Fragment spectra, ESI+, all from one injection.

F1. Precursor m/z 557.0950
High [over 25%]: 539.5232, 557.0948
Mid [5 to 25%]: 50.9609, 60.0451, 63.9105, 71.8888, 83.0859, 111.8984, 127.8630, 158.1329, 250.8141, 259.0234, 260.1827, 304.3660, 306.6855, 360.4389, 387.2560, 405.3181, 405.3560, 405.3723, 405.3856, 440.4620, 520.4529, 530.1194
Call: Low-mass fragments fit 83.0859 C6H11+, 60.0451 C2H6NO+. RT 26.6 min.

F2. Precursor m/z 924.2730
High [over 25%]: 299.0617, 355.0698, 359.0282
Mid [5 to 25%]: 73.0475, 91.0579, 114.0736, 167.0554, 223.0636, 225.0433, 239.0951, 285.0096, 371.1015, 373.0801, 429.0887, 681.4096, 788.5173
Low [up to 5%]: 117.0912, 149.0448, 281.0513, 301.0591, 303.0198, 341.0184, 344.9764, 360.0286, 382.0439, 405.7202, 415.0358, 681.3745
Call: Likely siloxane background ion. RT 26.4 min.

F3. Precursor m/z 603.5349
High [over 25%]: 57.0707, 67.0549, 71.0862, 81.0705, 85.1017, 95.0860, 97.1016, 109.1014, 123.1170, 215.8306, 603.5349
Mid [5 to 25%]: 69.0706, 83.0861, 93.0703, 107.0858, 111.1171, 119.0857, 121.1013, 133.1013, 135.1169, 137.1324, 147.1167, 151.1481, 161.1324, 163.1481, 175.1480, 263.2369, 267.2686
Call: C39H71O4+; most likely C39H72O5 as [M+H-H2O]+. No structure assigned. RT 26.6 min.
Annotated peaks: 603.5349 C39H71O4+ precursor | 267.2686 C18H35O+ | 263.2369 C18H31O+ | 175.1480 C13H19+ | 163.1481 C12H19+ | 161.1324 C12H17+ | 151.1481 C11H19+ | 147.1167 C11H15+ | 137.1324 C10H17+ | 135.1169 C10H15+ | 133.1013 C10H13+ | 123.1170 C9H15+ | 121.1013 C9H13+ | 119.0857 C9H11+ | 111.1171 C8H15+ | 109.1014 C8H13+ | 107.0858 C8H11+ | 97.1016 C7H13+ | 95.0860 C7H11+ | 93.0703 C7H9+ | 85.1017 C6H13+ | 83.0861 C6H11+ | 81.0705 C6H9+ | 71.0862 C5H11+ | 69.0706 C5H9+ | 67.0549 C5H7+ | 57.0707 C4H9+

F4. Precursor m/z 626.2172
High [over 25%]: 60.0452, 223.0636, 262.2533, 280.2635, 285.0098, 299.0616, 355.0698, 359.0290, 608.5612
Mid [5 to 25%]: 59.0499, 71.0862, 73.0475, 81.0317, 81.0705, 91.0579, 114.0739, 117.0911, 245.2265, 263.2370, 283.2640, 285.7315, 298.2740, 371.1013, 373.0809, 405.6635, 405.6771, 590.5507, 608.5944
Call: Low-mass fragments fit 117.0911 C6H13O2+, 81.0705 C6H9+, 71.0862 C5H11+, 60.0452 C2H6NO+, 59.0499 C3H7O+. RT 26.3 min.

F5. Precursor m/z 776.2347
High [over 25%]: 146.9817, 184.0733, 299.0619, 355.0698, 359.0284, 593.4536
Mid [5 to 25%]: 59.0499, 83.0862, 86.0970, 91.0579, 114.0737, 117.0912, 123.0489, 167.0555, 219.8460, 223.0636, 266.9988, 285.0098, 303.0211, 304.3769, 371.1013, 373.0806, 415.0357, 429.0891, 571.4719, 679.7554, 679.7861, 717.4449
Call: Low-mass fragments fit 117.0912 C6H13O2+, 86.0970 C5H12N+, 83.0862 C6H11+, 59.0499 C3H7O+. RT 26.5 min.

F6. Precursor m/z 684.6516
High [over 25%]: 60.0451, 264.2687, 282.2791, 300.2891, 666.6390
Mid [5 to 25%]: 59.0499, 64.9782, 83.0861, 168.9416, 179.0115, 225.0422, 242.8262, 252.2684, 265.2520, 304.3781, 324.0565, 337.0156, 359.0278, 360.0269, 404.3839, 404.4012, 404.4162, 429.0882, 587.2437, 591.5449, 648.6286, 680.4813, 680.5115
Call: C42H86NO5+; most likely C42H85NO5 as [M+H]+. No structure assigned. RT 26.7 min.
Annotated peaks: 666.6390 C42H84NO4+ loss of H2O | 648.6286 C42H82NO3+ loss of 2 H2O | 300.2891 C18H38NO2+ | 282.2791 C18H36NO+ | 265.2520 C18H33O+ | 264.2687 C18H34N+ | 252.2684 C17H34N+ | 83.0861 C6H11+ | 60.0451 C2H6NO+ | 59.0499 C3H7O+

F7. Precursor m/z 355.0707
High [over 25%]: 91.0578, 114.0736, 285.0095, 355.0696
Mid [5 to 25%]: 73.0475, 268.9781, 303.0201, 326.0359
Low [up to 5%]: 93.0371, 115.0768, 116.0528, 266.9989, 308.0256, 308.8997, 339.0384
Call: Likely siloxane background ion. RT 26.5 min.

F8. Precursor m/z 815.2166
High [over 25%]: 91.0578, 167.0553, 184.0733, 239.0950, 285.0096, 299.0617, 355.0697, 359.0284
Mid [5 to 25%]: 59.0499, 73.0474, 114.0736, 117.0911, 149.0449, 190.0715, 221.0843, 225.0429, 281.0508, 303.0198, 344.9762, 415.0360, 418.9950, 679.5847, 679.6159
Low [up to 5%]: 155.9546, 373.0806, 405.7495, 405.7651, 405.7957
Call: Likely siloxane background ion. RT 26.5 min.

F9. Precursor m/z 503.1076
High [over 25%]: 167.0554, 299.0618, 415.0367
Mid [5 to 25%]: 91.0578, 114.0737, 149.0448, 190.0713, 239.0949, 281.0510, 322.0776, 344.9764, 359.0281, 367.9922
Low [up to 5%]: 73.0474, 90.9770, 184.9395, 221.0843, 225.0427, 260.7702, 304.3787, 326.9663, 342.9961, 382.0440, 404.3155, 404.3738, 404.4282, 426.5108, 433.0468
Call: Likely siloxane background ion. RT 26.6 min.

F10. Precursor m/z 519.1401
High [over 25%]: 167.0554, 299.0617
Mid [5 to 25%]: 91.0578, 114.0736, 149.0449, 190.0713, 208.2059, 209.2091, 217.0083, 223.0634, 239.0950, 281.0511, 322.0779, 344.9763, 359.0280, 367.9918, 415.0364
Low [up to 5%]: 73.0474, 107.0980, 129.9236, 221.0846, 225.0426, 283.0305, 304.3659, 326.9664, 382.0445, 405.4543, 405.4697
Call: Likely siloxane background ion. RT 26.6 min.

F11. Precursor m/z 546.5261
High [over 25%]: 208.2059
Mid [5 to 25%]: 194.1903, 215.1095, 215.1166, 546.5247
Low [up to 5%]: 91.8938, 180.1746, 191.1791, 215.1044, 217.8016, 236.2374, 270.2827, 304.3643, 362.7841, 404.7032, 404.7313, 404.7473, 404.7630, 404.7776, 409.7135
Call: Tentatively the lipid Cer 36:2;O2 (C36H69NO3, [M+H-H2O]+). RT 26.5 min.
Annotated peaks: 546.5247 C36H68NO2+ precursor | 208.2059 C14H26N+ | 194.1903 C13H24N+

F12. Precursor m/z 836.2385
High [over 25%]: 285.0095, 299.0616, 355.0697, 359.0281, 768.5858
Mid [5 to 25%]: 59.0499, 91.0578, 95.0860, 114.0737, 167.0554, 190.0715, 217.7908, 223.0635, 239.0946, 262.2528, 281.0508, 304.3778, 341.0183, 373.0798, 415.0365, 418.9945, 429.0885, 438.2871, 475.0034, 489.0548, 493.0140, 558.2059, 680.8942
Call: Low-mass fragments fit 95.0860 C7H11+, 59.0499 C3H7O+. RT 26.4 min.

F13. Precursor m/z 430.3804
High [over 25%]: 165.0909, 430.3801
Mid [5 to 25%]: 164.0831, 205.1222
Low [up to 5%]: 152.0831, 163.1116, 164.1150, 166.0943, 177.0908, 191.1062, 215.8173, 215.8271, 387.3255
Call: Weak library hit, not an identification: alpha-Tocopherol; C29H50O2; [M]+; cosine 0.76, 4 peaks. RT 26.7 min.

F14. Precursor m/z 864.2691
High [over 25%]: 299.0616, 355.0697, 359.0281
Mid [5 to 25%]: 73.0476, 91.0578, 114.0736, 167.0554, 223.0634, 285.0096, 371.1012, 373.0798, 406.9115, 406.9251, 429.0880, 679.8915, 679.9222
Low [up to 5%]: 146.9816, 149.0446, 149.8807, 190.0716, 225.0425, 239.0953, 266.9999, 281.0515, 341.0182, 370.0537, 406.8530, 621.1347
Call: Likely siloxane background ion. RT 26.5 min.

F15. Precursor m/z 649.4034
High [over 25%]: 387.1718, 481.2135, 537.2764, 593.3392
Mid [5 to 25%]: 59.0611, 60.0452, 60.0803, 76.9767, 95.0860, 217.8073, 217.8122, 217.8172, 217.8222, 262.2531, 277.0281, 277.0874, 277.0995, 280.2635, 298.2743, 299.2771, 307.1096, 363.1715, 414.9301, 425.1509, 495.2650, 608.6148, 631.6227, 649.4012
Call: Losses from the precursor: C4H8 to 593.3392. Low-mass fragments fit 95.0860 C7H11+, 60.0803 C3H10N+, 60.0452 C2H6NO+, 59.0611 C2H7N2+. RT 26.3 min.

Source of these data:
Organism: Euploea core
Instrument: Q Exactive
Study design: Untargeted metabolomics of a gut segment (midgut, MG1) from the butterfly Euploea core.
Project: Euploeacore ECMG1gutsegment untargeted mzxml
Repository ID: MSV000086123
